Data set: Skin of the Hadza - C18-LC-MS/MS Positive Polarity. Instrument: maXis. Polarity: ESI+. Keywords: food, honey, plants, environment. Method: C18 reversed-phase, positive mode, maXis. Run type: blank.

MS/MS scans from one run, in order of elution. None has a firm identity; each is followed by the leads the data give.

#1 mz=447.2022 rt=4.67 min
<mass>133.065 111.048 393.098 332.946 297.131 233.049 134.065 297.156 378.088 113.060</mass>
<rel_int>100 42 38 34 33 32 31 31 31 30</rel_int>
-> Ion formula probably C24H31O8+. Much of the strong signal is not assigned to this ion.

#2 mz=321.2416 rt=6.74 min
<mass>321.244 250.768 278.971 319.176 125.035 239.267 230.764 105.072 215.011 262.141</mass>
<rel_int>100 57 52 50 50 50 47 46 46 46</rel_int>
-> The ion is C18H34NaO3+. Another ion of the same compound would help confirm this. Much of the strong signal is not assigned to this ion.

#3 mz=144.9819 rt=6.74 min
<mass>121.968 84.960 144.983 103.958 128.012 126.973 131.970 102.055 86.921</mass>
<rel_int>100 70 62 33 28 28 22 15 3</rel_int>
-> Probably not a sample metabolite as such: iron adduct ion, FeC3H7NO2+. This scan alone may not settle the call. Estimated probability 0.89.

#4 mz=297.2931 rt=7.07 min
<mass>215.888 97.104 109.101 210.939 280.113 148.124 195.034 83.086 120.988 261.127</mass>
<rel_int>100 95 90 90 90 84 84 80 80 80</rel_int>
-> No formula scored well. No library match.

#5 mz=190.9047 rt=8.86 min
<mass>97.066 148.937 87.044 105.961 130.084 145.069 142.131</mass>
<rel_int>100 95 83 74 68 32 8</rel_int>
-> No formula scored well. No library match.
